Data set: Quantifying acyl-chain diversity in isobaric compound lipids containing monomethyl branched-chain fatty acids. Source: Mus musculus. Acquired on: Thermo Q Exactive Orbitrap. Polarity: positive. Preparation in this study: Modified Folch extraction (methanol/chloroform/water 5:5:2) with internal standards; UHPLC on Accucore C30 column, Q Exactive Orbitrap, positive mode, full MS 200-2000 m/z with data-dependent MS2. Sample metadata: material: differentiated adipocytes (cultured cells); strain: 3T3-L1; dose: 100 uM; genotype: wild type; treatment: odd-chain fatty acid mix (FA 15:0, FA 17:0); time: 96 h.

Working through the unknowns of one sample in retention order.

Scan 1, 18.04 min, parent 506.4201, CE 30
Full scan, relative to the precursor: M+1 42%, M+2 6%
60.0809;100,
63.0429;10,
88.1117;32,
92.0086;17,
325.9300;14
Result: The ion is C31H56NO4+. This scan alone may not settle the call.
Annotated peaks: 63.0429 C2H7O2+

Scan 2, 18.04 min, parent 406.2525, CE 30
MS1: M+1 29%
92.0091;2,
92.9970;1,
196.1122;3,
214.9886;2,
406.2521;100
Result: Tentative composition C30H32N+. This scan alone may not settle the call.

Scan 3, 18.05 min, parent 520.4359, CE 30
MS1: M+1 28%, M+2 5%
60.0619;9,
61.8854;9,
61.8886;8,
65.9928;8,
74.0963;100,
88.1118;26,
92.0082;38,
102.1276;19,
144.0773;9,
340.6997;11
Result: Fragments with one fitting formula: 102.1276 C6H16N+, 88.1118 C5H14N+, 74.0963 C4H12N+.

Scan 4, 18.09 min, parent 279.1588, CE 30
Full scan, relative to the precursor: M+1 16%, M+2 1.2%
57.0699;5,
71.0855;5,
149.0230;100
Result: Tentatively MEHP, CCCCC(CC)COC(=O)c1ccccc1C(=O)O (C16H22O4, [M+H]+).
Annotated peaks: 57.0699 C4H9+; 71.0855 C5H11+; 149.0230 C8H5O3+
Structure candidates for C16H22O4 [M+H]+, most likely first: MEHP, CCCCC(CC)COC(=O)c1ccccc1C(=O)O: 0.66; Octyl hydrogen phthalate, CCCCCCCCOC(=O)c1ccccc1C(=O)O: 0.04; none of these: 0.30

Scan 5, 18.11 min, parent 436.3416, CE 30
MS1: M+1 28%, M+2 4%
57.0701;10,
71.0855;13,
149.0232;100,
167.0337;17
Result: Ion C26H46NO4+, likely [M+NH4]+ of C26H42O4; structure open.
Annotated peaks: 57.0701 C4H9+; 71.0855 C5H11+; 149.0232 C8H5O3+; 167.0337 C8H7O4+
Structure candidates for C26H42O4 [M+NH4]+, most likely first: Dinonyl phthalate, CCCCCCCCCOC(=O)c1ccccc1C(=O)OCCCCCCCCC: 0.11; Octyl decyl phthalate, CCCCCCCCCCOC(=O)c1ccccc1C(=O)OCCCCCCCC: 0.05; 1-O-heptyl 2-O-undecyl benzene-1,2-dicarboxylate, CCCCCCCCCCCOC(=O)c1ccccc1C(=O)OCCCCCCC: 0.04; bis(2-ethylheptyl) benzene-1,2-dicarboxylate, CCCCCC(CC)COC(=O)c1ccccc1C(=O)OCC(CC)CCCCC: 0.03; none of these: 0.77

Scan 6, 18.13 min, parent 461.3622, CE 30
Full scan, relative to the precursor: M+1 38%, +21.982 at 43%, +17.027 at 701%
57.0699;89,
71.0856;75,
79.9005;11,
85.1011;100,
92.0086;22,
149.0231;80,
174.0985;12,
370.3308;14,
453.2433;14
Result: [M+H]+ of C29H48O4; a weak lead is CC(C)CCCCCCCCOC(=O)c1ccccc1C(=O)OCCCCCCCC(C)C or something close to it.
Annotated peaks: 57.0699 C4H9+; 71.0856 C5H11+; 85.1011 C6H13+; 149.0231 C8H5O3+
Structure candidates for C29H48O4 [M+H]+, most likely first: CC(C)CCCCCCCCOC(=O)c1ccccc1C(=O)OCCCCCCCC(C)C: 0.16; 1-O-decyl 2-O-undecyl benzene-1,2-dicarboxylate, CCCCCCCCCCCOC(=O)c1ccccc1C(=O)OCCCCCCCCCC: 0.08; CC(C)CCCCCCCCCCOC(=O)c1ccccc1C(=O)OCCCCCC(C)C: 0.05; 1-O-decyl 2-O-(9-methyldecyl) benzene-1,2-dicarboxylate, CCCCCCCCCCOC(=O)c1ccccc1C(=O)OCCCCCCCCC(C)C: 0.04; 2-O-(8-methylnonyl) 1-O-undecyl benzene-1,2-dicarboxylate, CCCCCCCCCCCOC(=O)c1ccccc1C(=O)OCCCCCCCC(C)C: 0.03; none of these: 0.64

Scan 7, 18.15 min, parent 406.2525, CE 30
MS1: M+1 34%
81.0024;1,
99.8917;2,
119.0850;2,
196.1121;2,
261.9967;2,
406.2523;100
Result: Tentatively diAMS, CC(C)(c1ccccc1)c1ccc(Nc2ccc(C(C)(C)c3ccccc3)cc2)cc1 (C30H31N, [M+H]+).

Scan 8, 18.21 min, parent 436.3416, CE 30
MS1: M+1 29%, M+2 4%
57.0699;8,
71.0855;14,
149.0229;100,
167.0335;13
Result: Ion C26H46NO4+, likely [M+NH4]+ of C26H42O4; structure open.
Annotated peaks: 57.0699 C4H9+; 71.0855 C5H11+; 149.0229 C8H5O3+; 167.0335 C8H7O4+
Structure candidates for C26H42O4 [M+NH4]+, most likely first: Dinonyl phthalate, CCCCCCCCCOC(=O)c1ccccc1C(=O)OCCCCCCCCC: 0.11; Octyl decyl phthalate, CCCCCCCCCCOC(=O)c1ccccc1C(=O)OCCCCCCCC: 0.05; 1-O-heptyl 2-O-undecyl benzene-1,2-dicarboxylate, CCCCCCCCCCCOC(=O)c1ccccc1C(=O)OCCCCCCC: 0.04; bis(2-ethylheptyl) benzene-1,2-dicarboxylate, CCCCCC(CC)COC(=O)c1ccccc1C(=O)OCC(CC)CCCCC: 0.03; none of these: 0.77
